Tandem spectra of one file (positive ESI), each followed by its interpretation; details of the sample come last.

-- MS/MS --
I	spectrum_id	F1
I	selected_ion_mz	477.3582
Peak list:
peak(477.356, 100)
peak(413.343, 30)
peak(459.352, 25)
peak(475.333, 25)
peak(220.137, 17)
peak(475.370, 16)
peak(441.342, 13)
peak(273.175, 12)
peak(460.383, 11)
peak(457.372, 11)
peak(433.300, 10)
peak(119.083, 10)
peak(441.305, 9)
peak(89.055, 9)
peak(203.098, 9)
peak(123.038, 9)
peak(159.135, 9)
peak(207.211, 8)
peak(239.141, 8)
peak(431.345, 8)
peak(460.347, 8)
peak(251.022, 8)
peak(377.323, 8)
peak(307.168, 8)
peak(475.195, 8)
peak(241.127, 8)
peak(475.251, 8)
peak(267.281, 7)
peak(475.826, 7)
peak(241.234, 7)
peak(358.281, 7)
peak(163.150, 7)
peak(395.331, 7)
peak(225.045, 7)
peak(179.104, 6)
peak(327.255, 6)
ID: Ion formula probably C29H49O5+. This scan alone may not settle the call. Observed at 5.9 min.

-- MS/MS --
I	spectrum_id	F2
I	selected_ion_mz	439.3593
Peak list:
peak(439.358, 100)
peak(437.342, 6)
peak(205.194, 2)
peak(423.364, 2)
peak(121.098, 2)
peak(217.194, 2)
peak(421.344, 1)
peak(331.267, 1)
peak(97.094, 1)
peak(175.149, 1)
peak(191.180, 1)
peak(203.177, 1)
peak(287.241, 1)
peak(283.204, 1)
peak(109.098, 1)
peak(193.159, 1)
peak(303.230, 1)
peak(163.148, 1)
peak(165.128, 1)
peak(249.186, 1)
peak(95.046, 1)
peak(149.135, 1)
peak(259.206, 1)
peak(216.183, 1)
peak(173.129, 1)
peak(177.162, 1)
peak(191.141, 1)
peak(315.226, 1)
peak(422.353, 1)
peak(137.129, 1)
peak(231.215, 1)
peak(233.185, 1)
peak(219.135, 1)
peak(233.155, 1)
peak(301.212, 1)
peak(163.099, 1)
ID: Ion formula probably C30H47O2+. Observed at 5.9 min.

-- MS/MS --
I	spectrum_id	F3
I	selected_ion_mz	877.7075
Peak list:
peak(439.357, 100) C30H47O2+
peak(440.362, 35)
peak(441.368, 15)
peak(875.579, 3)
ID: Ion formula probably C60H93O4+. Another ion of the same compound would help confirm this. Confidence 0.71. Observed at 5.9 min.

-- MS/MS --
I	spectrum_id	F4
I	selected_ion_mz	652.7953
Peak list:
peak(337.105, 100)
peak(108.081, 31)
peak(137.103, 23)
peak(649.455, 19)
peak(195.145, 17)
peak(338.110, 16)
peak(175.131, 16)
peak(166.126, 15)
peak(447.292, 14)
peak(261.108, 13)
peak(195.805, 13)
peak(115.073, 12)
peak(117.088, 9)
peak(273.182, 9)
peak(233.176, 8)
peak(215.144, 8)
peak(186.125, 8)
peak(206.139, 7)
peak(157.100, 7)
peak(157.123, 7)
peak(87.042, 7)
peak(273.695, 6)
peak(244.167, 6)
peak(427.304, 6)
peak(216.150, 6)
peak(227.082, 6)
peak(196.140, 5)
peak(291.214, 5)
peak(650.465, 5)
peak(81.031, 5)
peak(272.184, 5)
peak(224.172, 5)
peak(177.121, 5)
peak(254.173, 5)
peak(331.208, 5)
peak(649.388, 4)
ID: Fragments with one fitting formula: 157.123 C9H17O2+, 108.081 C7H10N+, 87.042 C4H7O2+. No formula scored well. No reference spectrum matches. Observed at 5.9 min.

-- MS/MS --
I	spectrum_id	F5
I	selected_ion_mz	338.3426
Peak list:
peak(338.342, 100) precursor
peak(321.315, 21) C22H41O+ loss of NH3
peak(303.306, 9) C22H39+ loss of H2O + NH3
peak(97.098, 4)
peak(322.319, 4)
peak(304.308, 3)
peak(111.113, 3)
peak(95.081, 3)
peak(135.113, 3)
peak(114.088, 3)
peak(184.168, 3) C11H22NO+
peak(100.072, 3)
peak(81.065, 3)
peak(142.121, 2) C8H16NO+
peak(128.105, 2) C7H14NO+
peak(83.081, 2)
peak(226.215, 2) C14H28NO+
peak(212.202, 2)
peak(170.154, 2) C10H20NO+
peak(149.131, 2) C11H17+
peak(198.186, 2) C12H24NO+
peak(240.232, 2) C15H30NO+ loss of C7H14
peak(268.265, 2) C17H34NO+ loss of C5H10
peak(97.060, 2)
peak(139.109, 2)
peak(163.147, 2) C12H19+
peak(153.126, 2) C10H17O+
peak(111.077, 2)
peak(205.193, 2)
peak(282.278, 1) C18H36NO+ loss of C4H8
peak(254.247, 1) C16H32NO+ loss of C6H12
peak(233.228, 1)
peak(121.098, 1)
peak(123.115, 1) C9H15+
peak(125.129, 1)
peak(177.161, 1)
ID: Likely the lipid FA 22:1 amide (C22H43NO, [M+H]+). Confidence 0.77. Observed at 5.9 min.

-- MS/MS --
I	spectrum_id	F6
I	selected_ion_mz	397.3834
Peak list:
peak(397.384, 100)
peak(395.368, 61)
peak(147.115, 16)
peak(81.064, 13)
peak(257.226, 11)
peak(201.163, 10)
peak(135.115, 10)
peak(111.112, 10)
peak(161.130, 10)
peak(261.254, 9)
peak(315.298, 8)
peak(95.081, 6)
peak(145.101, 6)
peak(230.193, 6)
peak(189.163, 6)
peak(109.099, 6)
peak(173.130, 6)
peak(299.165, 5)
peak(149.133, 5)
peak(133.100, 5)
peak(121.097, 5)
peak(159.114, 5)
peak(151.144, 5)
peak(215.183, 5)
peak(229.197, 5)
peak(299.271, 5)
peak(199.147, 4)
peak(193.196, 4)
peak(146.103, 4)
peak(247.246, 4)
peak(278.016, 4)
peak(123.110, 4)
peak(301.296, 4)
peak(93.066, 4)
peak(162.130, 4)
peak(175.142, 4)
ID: Ion formula probably C29H49+. This scan alone may not settle the call. Observed at 6.0 min.

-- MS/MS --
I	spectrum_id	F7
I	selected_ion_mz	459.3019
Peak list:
peak(347.177, 100) C22H23N2O2+
peak(403.241, 58)
peak(348.180, 47)
peak(291.115, 21) C18H15N2O2+
peak(459.300, 21) precursor
peak(404.248, 17)
peak(457.400, 12)
peak(235.051, 10)
peak(457.303, 10)
peak(457.354, 7)
peak(349.184, 6)
peak(439.358, 6)
peak(415.357, 6)
peak(329.285, 5)
peak(456.430, 5)
peak(147.077, 5)
peak(151.148, 5) C11H19+
peak(245.238, 5)
peak(273.225, 5)
peak(403.179, 5)
peak(218.171, 5)
peak(227.159, 5)
peak(423.365, 5)
peak(457.154, 5)
peak(101.066, 4)
peak(135.085, 4)
peak(381.332, 4)
peak(87.076, 4)
peak(203.139, 4)
peak(347.263, 4)
peak(383.343, 4)
peak(440.361, 4)
peak(161.132, 4)
peak(288.877, 4)
peak(319.227, 4)
peak(346.939, 4)
ID: Ion formula probably C30H39N2O2+. This scan alone may not settle the call. Confidence 0.83. Observed at 6.0 min.

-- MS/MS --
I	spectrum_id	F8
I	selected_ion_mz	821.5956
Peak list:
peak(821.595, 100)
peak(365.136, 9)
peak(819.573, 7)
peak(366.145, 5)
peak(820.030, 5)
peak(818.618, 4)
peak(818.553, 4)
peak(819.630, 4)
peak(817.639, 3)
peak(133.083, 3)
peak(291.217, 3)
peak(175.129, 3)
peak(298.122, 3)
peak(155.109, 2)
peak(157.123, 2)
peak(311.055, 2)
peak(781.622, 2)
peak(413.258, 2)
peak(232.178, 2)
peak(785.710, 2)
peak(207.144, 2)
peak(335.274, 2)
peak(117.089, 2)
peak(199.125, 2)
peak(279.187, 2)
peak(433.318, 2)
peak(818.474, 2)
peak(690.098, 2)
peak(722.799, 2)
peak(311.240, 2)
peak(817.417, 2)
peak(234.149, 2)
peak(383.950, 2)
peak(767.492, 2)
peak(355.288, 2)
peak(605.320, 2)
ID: The ion is C42H86NaO13+. Another ion of the same compound would help confirm this. Observed at 6.0 min.

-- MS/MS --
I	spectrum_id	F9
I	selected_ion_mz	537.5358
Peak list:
peak(537.536, 100) precursor
peak(282.280, 94) C18H36NO+
peak(299.306, 70) C18H39N2O+
peak(281.297, 25)
peak(283.284, 19)
peak(300.309, 12)
peak(535.399, 9)
peak(254.247, 5) C16H32NO+
peak(284.288, 5)
peak(519.519, 4) C34H67N2O+ loss of H2O
peak(534.387, 4)
peak(281.264, 2)
peak(535.277, 2)
peak(327.324, 2)
ID: Tentatively N-[2-(hexadecanoylamino)ethyl]hexadecanamide, CCCCCCCCCCCCCCCC(=O)NCCNC(=O)CCCCCCCCCCCCCCC or a related isomer (C34H68N2O2, [M+H]+). Confidence 0.65. Observed at 6.0 min.
Ranked candidates for C34H68N2O2 [M+H]+: 65% N-[2-(hexadecanoylamino)ethyl]hexadecanamide, CCCCCCCCCCCCCCCC(=O)NCCNC(=O)CCCCCCCCCCCCCCC; 35% something else

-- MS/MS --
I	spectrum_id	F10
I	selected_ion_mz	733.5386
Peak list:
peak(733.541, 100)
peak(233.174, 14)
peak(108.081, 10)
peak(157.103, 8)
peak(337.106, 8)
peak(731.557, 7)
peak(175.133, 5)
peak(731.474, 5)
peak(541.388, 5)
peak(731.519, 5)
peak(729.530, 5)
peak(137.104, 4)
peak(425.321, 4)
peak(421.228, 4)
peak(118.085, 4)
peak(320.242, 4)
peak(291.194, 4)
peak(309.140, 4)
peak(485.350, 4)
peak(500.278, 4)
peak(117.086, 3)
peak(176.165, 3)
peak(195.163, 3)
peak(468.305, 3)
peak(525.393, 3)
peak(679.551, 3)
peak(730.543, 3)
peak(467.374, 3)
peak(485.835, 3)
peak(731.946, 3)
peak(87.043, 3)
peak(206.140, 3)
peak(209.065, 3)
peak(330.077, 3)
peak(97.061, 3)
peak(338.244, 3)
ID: Ion formula probably C38H78NaO11+. Another ion of the same compound would help confirm this. Observed at 6.0 min.

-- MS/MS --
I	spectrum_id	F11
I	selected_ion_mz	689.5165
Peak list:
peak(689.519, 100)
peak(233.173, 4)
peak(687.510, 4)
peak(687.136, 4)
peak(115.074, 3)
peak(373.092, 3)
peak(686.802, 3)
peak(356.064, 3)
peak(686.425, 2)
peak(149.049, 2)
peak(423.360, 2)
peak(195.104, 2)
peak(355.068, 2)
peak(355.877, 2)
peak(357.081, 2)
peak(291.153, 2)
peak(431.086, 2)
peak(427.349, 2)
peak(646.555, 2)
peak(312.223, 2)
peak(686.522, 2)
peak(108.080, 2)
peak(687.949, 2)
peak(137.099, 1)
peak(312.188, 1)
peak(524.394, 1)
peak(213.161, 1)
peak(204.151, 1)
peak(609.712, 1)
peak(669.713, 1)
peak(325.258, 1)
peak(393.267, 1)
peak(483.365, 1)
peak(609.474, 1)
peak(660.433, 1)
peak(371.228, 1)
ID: Ion formula probably C36H74NaO10+. Another ion of the same compound would help confirm this. Observed at 6.0 min.

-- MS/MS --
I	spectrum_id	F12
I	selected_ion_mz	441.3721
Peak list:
peak(441.373, 100) precursor
peak(245.228, 20)
peak(205.193, 20) C15H25+
peak(423.361, 16) C30H47O+ loss of H2O
peak(231.210, 12) C17H27+
peak(217.193, 10) C16H25+
peak(357.275, 9) C24H37O2+ loss of C6H12
peak(317.249, 8) C21H33O2+
peak(439.398, 7)
peak(405.349, 7) C30H45+ loss of 2 H2O
peak(206.196, 7)
peak(181.119, 6)
peak(167.102, 5)
peak(189.127, 5) C13H17O+
peak(121.099, 5) C9H13+
peak(203.180, 5) C15H23+
peak(275.209, 5)
peak(223.169, 5) C14H23O2+
peak(187.144, 4)
peak(424.368, 4)
peak(313.291, 4) C23H37+
peak(439.362, 4)
peak(137.139, 4)
peak(231.174, 4) C16H23O+
peak(237.182, 4) C15H25O2+
peak(246.223, 4)
peak(277.214, 4) C18H29O2+
peak(425.353, 4)
peak(135.112, 4)
peak(425.379, 3)
peak(133.100, 3) C10H13+
peak(175.147, 3) C13H19+
peak(439.206, 3)
peak(173.130, 3) C13H17+
peak(205.164, 3)
peak(299.269, 3) C22H35+
ID: The ion is C30H49O2+. Confidence 0.93. Observed at 6.1 min.

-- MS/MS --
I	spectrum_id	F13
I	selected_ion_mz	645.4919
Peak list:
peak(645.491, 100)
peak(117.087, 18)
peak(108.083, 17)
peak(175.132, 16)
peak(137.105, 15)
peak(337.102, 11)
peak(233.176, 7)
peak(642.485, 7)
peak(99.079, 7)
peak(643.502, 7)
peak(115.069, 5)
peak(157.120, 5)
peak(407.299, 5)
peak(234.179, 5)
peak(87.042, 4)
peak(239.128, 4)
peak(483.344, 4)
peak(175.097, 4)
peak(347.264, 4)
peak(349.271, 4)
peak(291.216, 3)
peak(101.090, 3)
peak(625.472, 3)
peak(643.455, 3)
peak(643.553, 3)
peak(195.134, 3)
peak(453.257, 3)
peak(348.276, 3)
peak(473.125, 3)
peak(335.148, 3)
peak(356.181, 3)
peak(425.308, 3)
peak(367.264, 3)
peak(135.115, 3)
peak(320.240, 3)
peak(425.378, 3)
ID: The ion is C34H70NaO9+. Another ion of the same compound would help confirm this. Observed at 6.1 min.

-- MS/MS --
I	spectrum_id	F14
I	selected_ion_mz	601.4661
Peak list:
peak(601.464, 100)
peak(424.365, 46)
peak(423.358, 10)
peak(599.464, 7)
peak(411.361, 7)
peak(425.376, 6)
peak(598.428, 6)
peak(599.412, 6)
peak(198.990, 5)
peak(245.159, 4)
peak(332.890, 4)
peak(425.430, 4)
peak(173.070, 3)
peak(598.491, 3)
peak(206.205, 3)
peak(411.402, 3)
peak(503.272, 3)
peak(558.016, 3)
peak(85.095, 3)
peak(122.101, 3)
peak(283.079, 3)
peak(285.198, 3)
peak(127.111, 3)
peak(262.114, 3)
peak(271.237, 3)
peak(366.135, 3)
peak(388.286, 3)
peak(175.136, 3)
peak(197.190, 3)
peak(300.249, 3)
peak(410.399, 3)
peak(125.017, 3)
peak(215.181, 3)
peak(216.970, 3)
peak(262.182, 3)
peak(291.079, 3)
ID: Ion formula probably C32H66NaO8+. Another ion of the same compound would help confirm this. Observed at 6.1 min.

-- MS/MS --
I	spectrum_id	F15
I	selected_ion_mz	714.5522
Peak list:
peak(534.486, 100) C34H64NO3+
peak(262.254, 68) C18H32N+
peak(697.545, 68)
peak(696.540, 51) C40H74NO8+ loss of H2O
peak(517.481, 45) C31H65O5+
peak(535.489, 38)
peak(280.264, 36) C18H34NO+
peak(263.254, 36)
peak(516.477, 24) C34H62NO2+
peak(504.477, 22) C33H62NO2+
peak(711.542, 21)
peak(711.508, 17)
peak(711.581, 13)
peak(712.525, 13)
peak(710.802, 11)
peak(711.173, 11)
peak(698.543, 10)
peak(280.303, 9)
peak(552.504, 9)
peak(117.083, 9)
peak(431.369, 8) C25H51O5+
peak(668.443, 8)
peak(711.461, 8)
peak(309.285, 8)
peak(329.312, 8)
peak(217.114, 7)
peak(518.481, 7)
peak(199.107, 7)
peak(272.254, 7) C16H34NO2+
peak(457.433, 7)
peak(488.311, 7)
peak(608.532, 7)
peak(623.497, 7)
peak(697.024, 7)
peak(711.947, 7)
peak(207.217, 6)
ID: Tentatively the lipid HexCer 34:2;O3 (C40H75NO9, [M+H]+). Confidence 0.57. Observed at 6.1 min.

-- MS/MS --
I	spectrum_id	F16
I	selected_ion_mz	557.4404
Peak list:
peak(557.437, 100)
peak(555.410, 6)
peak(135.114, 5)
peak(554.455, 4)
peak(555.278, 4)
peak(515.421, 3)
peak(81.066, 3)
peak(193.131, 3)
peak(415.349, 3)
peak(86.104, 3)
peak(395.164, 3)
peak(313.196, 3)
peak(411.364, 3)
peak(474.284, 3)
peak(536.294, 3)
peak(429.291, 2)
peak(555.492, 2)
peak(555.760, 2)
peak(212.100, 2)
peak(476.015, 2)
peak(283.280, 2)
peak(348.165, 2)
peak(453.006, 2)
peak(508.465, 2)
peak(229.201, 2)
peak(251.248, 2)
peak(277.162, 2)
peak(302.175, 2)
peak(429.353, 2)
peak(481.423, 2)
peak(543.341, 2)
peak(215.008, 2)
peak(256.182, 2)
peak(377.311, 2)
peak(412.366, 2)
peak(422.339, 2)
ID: Ion formula probably C30H62NaO7+. Another ion of the same compound would help confirm this. Observed at 6.1 min.

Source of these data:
Species: Homo sapiens
Mass spectrometer: maXis
Run details: material: skin; clinical group: healthy
Project: DrugMetabolism
Keywords: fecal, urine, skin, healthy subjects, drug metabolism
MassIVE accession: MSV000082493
